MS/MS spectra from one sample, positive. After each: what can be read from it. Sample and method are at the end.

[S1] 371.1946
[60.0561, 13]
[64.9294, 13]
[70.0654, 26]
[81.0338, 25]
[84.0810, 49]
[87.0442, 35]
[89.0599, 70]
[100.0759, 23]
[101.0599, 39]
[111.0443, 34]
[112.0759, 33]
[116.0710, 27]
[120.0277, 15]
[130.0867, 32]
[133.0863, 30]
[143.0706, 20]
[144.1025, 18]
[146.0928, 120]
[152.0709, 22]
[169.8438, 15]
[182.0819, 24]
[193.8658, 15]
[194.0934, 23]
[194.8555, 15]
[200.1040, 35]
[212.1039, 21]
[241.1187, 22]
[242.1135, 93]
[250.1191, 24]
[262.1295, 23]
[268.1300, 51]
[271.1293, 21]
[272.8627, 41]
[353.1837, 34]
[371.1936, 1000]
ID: Losses from the precursor: H2O to 353.1837. Fragments with one fitting formula: 152.0709 C8H10NO2+, 146.0928 C5H12N3O2+, 144.1025 C7H14NO2+, 143.0706 C7H11O3+, 133.0863 C6H13O3+, 130.0867 C6H12NO2+, 116.0710 C5H10NO2+, 112.0759 C6H10NO+, 111.0443 C6H7O2+, 101.0599 C5H9O2+, 100.0759 C5H10NO+, 89.0599 C4H9O2+, 87.0442 C4H7O2+, 84.0810 C5H10N+, 81.0338 C5H5O+, 70.0654 C4H8N+. No formula scored well. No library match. Observed at 47 s.

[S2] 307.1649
[55.0548, 83] "C4H7+"
[70.0654, 46] "C4H8N+"
[72.0811, 44] "C4H10N+"
[83.0492, 54] "C5H7O+"
[84.0809, 36] "C5H10N+"
[100.0758, 634] "C5H10NO+"
[101.0599, 131] "C5H9O2+"
[108.0445, 84] "C6H6NO+"
[127.0392, 59] "C6H7O3+"
[130.0867, 60] "C6H12NO2+"
[186.0585, 37]
[207.1132, 817] "C11H15N2O2+"
[208.1168, 93]
[237.9798, 43]
[244.1543, 37]
[290.1602, 70]
[307.1652, 1000] "C16H23N2O4+ (precursor)"
ID: Tentative composition C16H23N2O4+. This spectrum alone may not be enough to confirm it. Observed at 43 s.

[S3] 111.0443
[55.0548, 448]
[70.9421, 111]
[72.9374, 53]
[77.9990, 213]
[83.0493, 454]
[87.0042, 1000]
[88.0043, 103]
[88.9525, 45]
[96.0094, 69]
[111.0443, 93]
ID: Ion formula C6H7O2+; adduct and structure open. May be an in-source fragment. Much of the strong signal is not assigned to this ion. Observed at 49 s.

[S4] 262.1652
[55.0547, 165] "C4H7+"
[81.0337, 249] "C5H5O+"
[83.0493, 131] "C5H7O+"
[84.0445, 859]
[84.0809, 117]
[85.0649, 141] "C5H9O+"
[86.0966, 1000]
[95.0492, 132] "C6H7O+"
[99.0442, 145] "C5H7O2+"
[100.0758, 341]
[101.0598, 324] "C5H9O2+"
[102.0550, 116]
[109.0650, 220] "C7H9O+"
[127.0505, 130]
[127.0757, 268] "C7H11O2+"
[129.0661, 120]
[132.1023, 929]
[138.0919, 144]
[141.0662, 161]
[163.0868, 426]
[169.0861, 177] "C9H13O3+"
[180.1020, 145] "C10H14NO2+"
[181.0864, 198] "C10H13O3+"
[183.1023, 201] "C10H15O3+"
[197.1292, 964]
[198.1132, 628] "C10H16NO3+"
[198.1324, 176]
[199.0972, 274] "C10H15O4+"
[211.0968, 116]
[216.1231, 382] "C10H18NO4+"
[226.1075, 130]
[227.0916, 135]
[243.1341, 683]
[244.1181, 161]
[244.1374, 199]
[246.1340, 143] "C11H20NO5+"
ID: Ion formula C12H24NO5+; adduct and structure open. A better scan would help confirm this. Observed at 45 s.

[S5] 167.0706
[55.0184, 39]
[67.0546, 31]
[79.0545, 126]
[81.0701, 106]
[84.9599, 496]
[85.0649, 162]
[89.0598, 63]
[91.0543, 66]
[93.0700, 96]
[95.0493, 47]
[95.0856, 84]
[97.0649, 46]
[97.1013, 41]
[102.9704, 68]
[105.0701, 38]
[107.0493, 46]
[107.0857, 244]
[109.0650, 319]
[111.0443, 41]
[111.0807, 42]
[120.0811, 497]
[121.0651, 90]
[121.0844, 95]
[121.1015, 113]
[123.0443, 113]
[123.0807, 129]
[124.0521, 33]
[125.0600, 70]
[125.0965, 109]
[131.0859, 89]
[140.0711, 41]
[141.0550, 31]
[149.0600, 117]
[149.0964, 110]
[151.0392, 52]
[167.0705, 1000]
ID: Losses from the precursor: H2O to 149.0600, CO2 to 123.0807, C2H2O3 to 93.0700, C3H2O3 to 81.0701. Fragments with one fitting formula: 141.0550 C7H9O3+, 125.0600 C7H9O2+, 123.0807 C8H11O+, 123.0443 C7H7O2+, 121.0651 C8H9O+, 111.0807 C7H11O+, 111.0443 C6H7O2+, 109.0650 C7H9O+, 107.0857 C8H11+, 107.0493 C7H7O+, 105.0701 C8H9+, 97.0649 C6H9O+, 95.0856 C7H11+, 95.0493 C6H7O+, 93.0700 C7H9+, 91.0543 C7H7+, 89.0598 C4H9O2+, 85.0649 C5H9O+, 81.0701 C6H9+, 79.0545 C6H7+, 67.0546 C5H7+, 55.0184 C3H3O+. No formula scored well. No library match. Observed at 41 s.

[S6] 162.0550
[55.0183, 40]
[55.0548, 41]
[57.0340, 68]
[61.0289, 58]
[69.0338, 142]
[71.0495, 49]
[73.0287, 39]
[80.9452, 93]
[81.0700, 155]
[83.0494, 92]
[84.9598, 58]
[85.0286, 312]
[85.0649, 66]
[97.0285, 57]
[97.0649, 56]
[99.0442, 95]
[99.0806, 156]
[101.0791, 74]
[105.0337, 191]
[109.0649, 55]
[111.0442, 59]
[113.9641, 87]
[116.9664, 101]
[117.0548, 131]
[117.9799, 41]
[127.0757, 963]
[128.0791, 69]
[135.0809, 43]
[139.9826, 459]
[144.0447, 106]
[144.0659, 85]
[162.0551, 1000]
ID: Tentative composition C9H8NO2+. Much of the strong signal is not assigned to this ion. Observed at 43 s.

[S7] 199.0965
[71.0495, 66] "C4H7O+"
[84.0445, 46]
[85.0285, 140] "C4H5O2+"
[93.0700, 127] "C7H9+"
[95.0492, 176] "C6H7O+"
[95.0856, 47] "C7H11+"
[97.0650, 91] "C6H9O+"
[98.0715, 43]
[99.0442, 266] "C5H7O2+"
[107.0857, 58] "C8H11+"
[109.0651, 89] "C7H9O+"
[111.0444, 49] "C6H7O2+"
[111.0807, 106] "C7H11O+"
[112.0759, 93]
[113.0599, 83] "C6H9O2+"
[121.0651, 84] "C8H9O+"
[123.0443, 60] "C7H7O2+"
[126.0917, 150]
[127.0393, 55] "C6H7O3+"
[128.9510, 94]
[131.9747, 97]
[135.0808, 224] "C9H11O+"
[136.0762, 48]
[137.0602, 83] "C8H9O2+"
[139.0758, 217] "C8H11O2+"
[140.0710, 97]
[141.0550, 90] "C7H9O3+"
[145.0500, 44] "C6H9O4+"
[153.0913, 104] "C9H13O2+"
[154.0865, 1000]
[155.0705, 139] "C8H11O3+"
[163.0755, 126] "C10H11O2+"
[181.0862, 259] "C10H13O3+"
[182.0818, 197]
[183.0658, 51] "C9H11O4+"
[199.0949, 273] "C10H15O4+ (precursor)"
ID: Ion formula C10H15O4+; adduct and structure open. Observed at 39 s.

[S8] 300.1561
[55.0547, 58] "C4H7+"
[70.0655, 41] "C4H8N+"
[82.0653, 33] "C5H8N+"
[83.0493, 26] "C5H7O+"
[84.0446, 21] "C4H6NO+"
[84.0809, 36] "C5H10N+"
[87.0442, 51] "C4H7O2+"
[89.0598, 58] "C4H9O2+"
[100.0758, 47] "C5H10NO+"
[101.0599, 120] "C5H9O2+"
[112.0758, 27] "C6H10NO+"
[116.0708, 28] "C5H10NO2+"
[126.0553, 23] "C6H8NO2+"
[126.0918, 59] "C7H12NO+"
[127.0392, 22] "C6H7O3+"
[128.0709, 29] "C6H10NO2+"
[133.0864, 39] "C6H13O3+"
[138.0919, 43] "C8H12NO+"
[140.0710, 31] "C7H10NO2+"
[144.1023, 100] "C7H14NO2+"
[154.0868, 27] "C8H12NO2+"
[154.0977, 50] "C7H12N3O+"
[156.1022, 33] "C8H14NO2+"
[166.0865, 26] "C9H12NO2+"
[182.0929, 115] "C8H12N3O2+"
[184.0973, 42] "C9H14NO3+"
[196.1087, 40] "C9H14N3O2+"
[214.1191, 38] "C9H16N3O3+"
[226.1080, 23] "C11H16NO4+"
[235.1160, 18]
[253.1553, 21]
[281.1221, 22]
[282.1452, 234] "C13H20N3O4+"
[283.1310, 34]
[283.1489, 39]
[300.1559, 1000] "C13H22N3O5+ (precursor)"
ID: Tentative composition C13H22N3O5+. Observed at 38 s.

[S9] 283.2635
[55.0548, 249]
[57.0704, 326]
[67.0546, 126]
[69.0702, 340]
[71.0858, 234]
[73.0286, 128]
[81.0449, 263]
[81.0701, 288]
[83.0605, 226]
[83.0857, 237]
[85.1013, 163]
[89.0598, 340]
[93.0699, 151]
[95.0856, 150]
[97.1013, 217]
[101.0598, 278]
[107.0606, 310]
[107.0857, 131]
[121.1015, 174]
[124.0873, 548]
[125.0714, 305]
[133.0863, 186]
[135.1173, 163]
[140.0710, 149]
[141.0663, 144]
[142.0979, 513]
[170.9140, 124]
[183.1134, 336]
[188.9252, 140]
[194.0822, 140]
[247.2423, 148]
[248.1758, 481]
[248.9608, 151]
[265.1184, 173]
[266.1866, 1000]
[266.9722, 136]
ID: Likely formula C18H34O2 ([M+H]+, ion C18H35O2+). Observed at 48 s.

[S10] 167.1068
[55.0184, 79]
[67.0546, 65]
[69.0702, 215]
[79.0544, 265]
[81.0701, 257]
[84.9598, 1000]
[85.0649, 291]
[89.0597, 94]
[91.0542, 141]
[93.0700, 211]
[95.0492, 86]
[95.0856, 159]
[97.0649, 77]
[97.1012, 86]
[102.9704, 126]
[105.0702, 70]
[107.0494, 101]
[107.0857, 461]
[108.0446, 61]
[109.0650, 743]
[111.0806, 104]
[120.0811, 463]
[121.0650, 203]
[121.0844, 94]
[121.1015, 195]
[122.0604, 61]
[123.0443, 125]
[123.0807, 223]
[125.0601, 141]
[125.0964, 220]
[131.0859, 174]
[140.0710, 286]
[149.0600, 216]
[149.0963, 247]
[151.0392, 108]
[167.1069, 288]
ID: Losses from the precursor: H2O to 149.0963, C2H2O to 125.0964, C2H6O to 121.0650, C2H4O2 to 107.0857. Fragments with one fitting formula: 149.0963 C10H13O+, 125.0964 C8H13O+, 125.0601 C7H9O2+, 123.0807 C8H11O+, 123.0443 C7H7O2+, 122.0604 C7H8NO+, 121.1015 C9H13+, 121.0650 C8H9O+, 120.0811 C8H10N+, 111.0806 C7H11O+, 109.0650 C7H9O+, 108.0446 C6H6NO+, 107.0857 C8H11+, 107.0494 C7H7O+, 105.0702 C8H9+, 97.1012 C7H13+, 97.0649 C6H9O+, 95.0856 C7H11+, 95.0492 C6H7O+, 93.0700 C7H9+, 91.0542 C7H7+, 89.0597 C4H9O2+, 85.0649 C5H9O+, 81.0701 C6H9+, 79.0544 C6H7+, 69.0702 C5H9+, 67.0546 C5H7+, 55.0184 C3H3O+. No formula scored well. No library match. Observed at 44 s.

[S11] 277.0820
[74.0967, 41]
[84.0809, 51]
[100.0758, 74]
[101.0598, 43] "C5H9O2+"
[116.0708, 59]
[156.1020, 184]
[202.1079, 71]
[231.0766, 1000] "C12H11N2O3+"
[232.0802, 138]
[277.0821, 456] "C13H13N2O5+ (precursor)"
ID: Tentative composition C13H13N2O5+. A better scan would help confirm this. Observed at 46 s.

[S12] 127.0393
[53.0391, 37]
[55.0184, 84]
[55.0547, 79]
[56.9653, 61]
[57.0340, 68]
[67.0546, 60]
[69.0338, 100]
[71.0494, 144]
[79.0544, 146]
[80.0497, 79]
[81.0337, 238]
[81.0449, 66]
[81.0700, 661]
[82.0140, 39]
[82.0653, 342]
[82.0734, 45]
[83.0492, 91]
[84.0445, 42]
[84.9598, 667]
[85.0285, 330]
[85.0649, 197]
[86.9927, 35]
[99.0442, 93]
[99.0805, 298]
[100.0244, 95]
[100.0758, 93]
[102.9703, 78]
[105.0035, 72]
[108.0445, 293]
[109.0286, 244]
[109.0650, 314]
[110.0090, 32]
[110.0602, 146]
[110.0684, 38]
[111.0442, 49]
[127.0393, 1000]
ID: Tentative composition C6H7O3+. A better scan would help confirm this. Much of the strong signal is not assigned to this ion. Observed at 46 s.

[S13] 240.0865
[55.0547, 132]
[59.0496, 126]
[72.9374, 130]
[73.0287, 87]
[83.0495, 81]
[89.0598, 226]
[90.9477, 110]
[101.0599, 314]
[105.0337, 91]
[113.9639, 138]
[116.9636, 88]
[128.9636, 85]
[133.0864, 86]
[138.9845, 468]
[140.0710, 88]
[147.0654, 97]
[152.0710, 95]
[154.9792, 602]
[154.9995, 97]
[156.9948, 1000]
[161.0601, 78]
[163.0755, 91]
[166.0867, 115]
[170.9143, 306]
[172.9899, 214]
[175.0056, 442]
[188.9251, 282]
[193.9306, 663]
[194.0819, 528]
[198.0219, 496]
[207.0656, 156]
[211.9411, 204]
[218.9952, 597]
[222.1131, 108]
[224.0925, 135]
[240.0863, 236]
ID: Ion formula C11H14NO5+; adduct and structure open. A better scan would help confirm this. Much of the strong signal is not assigned to this ion. Observed at 48 s.

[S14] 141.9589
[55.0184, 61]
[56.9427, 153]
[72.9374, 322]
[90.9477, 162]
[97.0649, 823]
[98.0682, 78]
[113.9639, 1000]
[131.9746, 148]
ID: Probably not a sample metabolite as such: iron adduct ion, FeC3H4NO2+. Observed at 44 s.

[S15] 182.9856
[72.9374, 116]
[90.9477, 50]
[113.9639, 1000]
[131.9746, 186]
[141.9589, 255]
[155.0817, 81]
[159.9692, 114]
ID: Reads as inorganic or metal-containing ion. Observed at 44 s.

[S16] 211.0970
[70.0655, 54]
[87.0442, 112] "C4H7O2+"
[89.0598, 66] "C4H9O2+"
[93.0700, 59] "C7H9+"
[95.0492, 62] "C6H7O+"
[100.0758, 46]
[101.0599, 57] "C5H9O2+"
[105.0337, 501] "C7H5O+"
[106.0370, 41]
[110.0602, 72]
[113.9639, 77]
[121.0651, 75] "C8H9O+"
[124.0760, 42]
[126.0552, 100]
[137.0601, 42] "C8H9O2+"
[138.0918, 264]
[149.0599, 1000] "C9H9O2+"
[150.0633, 84]
[166.0502, 42]
[166.0865, 208]
[167.0705, 594] "C9H11O3+"
[168.0740, 64]
[170.9143, 226]
[181.0863, 158] "C10H13O3+"
[183.0769, 48]
[184.0973, 194]
[185.1038, 46]
[187.9170, 138]
[188.9251, 224]
[192.1025, 40]
[193.9306, 732]
[194.0818, 83]
[195.1236, 40]
[211.0952, 72] "C11H15O4+ (precursor)"
ID: Likely formula C11H14O4 ([M+H]+, ion C11H15O4+). Observed at 47 s.

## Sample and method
Sample origin: Homo sapiens
MS platform: Q Exactive
Study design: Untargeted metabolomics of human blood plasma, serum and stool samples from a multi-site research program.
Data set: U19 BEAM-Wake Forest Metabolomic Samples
